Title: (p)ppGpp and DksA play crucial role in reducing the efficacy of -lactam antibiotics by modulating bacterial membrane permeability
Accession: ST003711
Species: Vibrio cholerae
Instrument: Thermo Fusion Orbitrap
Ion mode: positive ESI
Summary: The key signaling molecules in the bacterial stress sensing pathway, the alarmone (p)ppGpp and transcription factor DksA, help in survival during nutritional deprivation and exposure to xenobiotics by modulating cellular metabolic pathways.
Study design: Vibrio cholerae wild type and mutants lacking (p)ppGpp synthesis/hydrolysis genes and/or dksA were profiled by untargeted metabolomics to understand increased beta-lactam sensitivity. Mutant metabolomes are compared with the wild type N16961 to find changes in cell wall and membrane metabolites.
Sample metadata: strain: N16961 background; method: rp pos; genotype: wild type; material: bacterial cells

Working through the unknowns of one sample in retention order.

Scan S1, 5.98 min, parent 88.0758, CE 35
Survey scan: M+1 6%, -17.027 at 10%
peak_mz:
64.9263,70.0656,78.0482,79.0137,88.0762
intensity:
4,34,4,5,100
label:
-,C4H8N+ (H2O lost),-,-,precursor
Identity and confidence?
C4H10NO+; most likely C4H9NO as [M+H]+. No structure assigned.
Possible structures for C4H9NO [M+H]+ (probability): 2-(1-Aziridinyl)ethanol, OCCN1CC1, p=0.14 | 2-aminobut-3-en-2-ol, C=CC(C)(N)O, p=0.05 | (1-methylaziridin-2-yl)methanol, CN1CC1CO, p=0.05 | not listed, p=0.76

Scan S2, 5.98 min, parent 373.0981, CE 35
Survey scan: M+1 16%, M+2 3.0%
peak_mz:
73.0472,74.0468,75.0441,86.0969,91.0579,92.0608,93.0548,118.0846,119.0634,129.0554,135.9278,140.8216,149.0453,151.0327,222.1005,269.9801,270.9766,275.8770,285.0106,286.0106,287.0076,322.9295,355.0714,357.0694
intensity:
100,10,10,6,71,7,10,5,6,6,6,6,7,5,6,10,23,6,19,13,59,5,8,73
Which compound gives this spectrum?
Likely siloxane background ion.

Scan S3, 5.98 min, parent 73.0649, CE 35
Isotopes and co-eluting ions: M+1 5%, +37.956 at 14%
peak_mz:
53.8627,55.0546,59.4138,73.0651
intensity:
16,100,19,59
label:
-,C4H7+ (H2O lost),-,precursor
What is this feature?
The ion is C4H9O+. This scan alone may not settle the call.
Possible structures for C4H8O [M+H]+ (probability): 2-methylpropanal, CC(C)C=O, p=0.13 | Butanone, CCC(C)=O, p=0.07 | Butanal, CCCC=O, p=0.03 | not listed, p=0.77

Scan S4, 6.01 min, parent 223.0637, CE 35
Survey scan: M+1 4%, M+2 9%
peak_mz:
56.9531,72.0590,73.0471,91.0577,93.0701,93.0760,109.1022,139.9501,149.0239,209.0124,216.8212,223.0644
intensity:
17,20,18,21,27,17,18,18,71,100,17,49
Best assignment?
Likely metal adduct ion.

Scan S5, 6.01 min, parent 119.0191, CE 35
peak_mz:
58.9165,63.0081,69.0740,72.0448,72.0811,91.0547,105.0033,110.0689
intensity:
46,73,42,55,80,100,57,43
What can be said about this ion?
Probably not a sample metabolite as such: magnesium adduct ion, MgC2H7O4+. This scan alone may not settle the call. The spectrum may be mixed.

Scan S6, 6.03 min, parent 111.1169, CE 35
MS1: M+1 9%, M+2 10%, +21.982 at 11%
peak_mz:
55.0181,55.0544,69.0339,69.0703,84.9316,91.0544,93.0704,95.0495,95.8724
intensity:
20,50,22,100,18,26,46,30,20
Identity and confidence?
The ion is C8H15+.

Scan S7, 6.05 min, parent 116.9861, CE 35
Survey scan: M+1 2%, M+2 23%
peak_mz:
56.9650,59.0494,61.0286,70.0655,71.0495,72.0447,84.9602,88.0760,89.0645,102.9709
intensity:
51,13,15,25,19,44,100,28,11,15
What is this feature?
Likely inorganic or metal-containing ion. This scan alone may not settle the call.

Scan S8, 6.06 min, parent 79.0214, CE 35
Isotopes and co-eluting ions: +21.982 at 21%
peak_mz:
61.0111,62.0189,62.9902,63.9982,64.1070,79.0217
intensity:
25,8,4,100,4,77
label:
C2H5S+ (H2O lost),-,CH3OS+ (CH4 lost),-,-,precursor
What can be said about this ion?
[M+H]+ of C2H6OS, probably Dimethyl sulfoxide, C[S+](C)[O-]. This scan alone may not settle the call.
Possible structures for C2H6OS [M+H]+ (probability): Dimethyl sulfoxide, C[S+](C)[O-], p=0.84 | not listed, p=0.16

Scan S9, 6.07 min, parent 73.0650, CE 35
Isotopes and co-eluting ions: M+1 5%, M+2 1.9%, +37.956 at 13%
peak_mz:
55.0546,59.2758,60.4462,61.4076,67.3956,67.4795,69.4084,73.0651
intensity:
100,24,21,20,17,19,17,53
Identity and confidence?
The ion is C4H9O+. This scan alone may not settle the call.

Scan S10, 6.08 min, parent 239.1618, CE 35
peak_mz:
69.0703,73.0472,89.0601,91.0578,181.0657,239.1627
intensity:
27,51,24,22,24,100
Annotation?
Likely siloxane background ion. This scan alone may not settle the call. The spectrum may be mixed.

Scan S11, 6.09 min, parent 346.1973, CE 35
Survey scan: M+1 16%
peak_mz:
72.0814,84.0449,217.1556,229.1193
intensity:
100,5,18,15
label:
C4H10N+,C4H6NO+,C10H21N2O3+,C10H17N2O4+
Identity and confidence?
Tentatively Val-Glu-Val, CC(C)C(N)C(=O)NC(CCC(=O)O)C(=O)NC(C(=O)O)C(C)C or a related isomer (C15H27N3O6, [M+H]+).

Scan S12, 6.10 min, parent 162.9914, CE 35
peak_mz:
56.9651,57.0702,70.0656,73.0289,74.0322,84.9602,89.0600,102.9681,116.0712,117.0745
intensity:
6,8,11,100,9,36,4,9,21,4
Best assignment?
No confident match or formula. The spectrum may be mixed.

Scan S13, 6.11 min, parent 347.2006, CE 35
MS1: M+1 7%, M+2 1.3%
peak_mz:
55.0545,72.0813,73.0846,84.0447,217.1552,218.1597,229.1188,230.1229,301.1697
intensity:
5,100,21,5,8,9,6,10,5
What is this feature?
C15H28N3O6+; most likely C15H27N3O6 as [M+H]+. No structure assigned. What was isolated is the M+1 isotope of that ion.

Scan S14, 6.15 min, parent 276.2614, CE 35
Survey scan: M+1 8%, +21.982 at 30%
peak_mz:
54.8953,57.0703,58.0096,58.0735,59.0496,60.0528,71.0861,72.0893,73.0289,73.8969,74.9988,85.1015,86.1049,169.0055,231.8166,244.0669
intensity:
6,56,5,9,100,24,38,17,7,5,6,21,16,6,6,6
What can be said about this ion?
C16H35O3+; most likely C16H34O3 as [M+H]+. No structure assigned. What was isolated is the M+1 isotope of that ion.

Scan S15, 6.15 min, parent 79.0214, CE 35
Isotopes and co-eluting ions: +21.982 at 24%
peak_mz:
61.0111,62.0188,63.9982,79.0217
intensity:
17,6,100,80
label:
C2H5S+ (H2O lost),-,-,precursor
Annotation?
Dimethyl sulfoxide, C[S+](C)[O-]; C2H6OS, [M+H]+. No standard was run.
Possible structures for C2H6OS [M+H]+ (probability): Dimethyl sulfoxide, C[S+](C)[O-], p=0.90 | not listed, p=0.10

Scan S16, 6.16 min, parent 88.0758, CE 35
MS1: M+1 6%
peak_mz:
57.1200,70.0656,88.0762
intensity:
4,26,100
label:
-,C4H8N+ (H2O lost),precursor
Annotation?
C4H10NO+; most likely C4H9NO as [M+H]+. No structure assigned. This scan alone may not settle the call.
Possible structures for C4H9NO [M+H]+ (probability): 2-(1-Aziridinyl)ethanol, OCCN1CC1, p=0.29 | 3-aminobut-3-en-2-ol, C=C(N)C(C)O, p=0.06 | (1-methylaziridin-2-yl)methanol, CN1CC1CO, p=0.06 | not listed, p=0.59

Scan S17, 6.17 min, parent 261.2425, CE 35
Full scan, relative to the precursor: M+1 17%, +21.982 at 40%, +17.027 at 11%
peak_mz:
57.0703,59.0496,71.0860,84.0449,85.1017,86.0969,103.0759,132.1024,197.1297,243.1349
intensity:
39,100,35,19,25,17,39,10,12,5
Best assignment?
Fragments with one fitting formula: 103.0759 C5H11O2+, 85.1017 C6H13+, 71.0860 C5H11+, 59.0496 C3H7O+, 57.0703 C4H9+.

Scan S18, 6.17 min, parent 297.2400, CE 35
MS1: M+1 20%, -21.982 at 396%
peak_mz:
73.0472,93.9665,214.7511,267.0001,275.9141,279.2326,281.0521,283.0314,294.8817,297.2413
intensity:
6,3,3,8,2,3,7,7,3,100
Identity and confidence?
The ion is C16H34NaO3+. This ion alone may not settle the call.

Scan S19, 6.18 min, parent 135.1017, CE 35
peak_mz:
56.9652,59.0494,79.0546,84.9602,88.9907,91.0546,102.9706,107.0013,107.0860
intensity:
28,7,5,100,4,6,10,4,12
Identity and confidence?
Tentative composition C6H15O3+. Much of the strong signal is not assigned to this ion. The spectrum may be mixed.
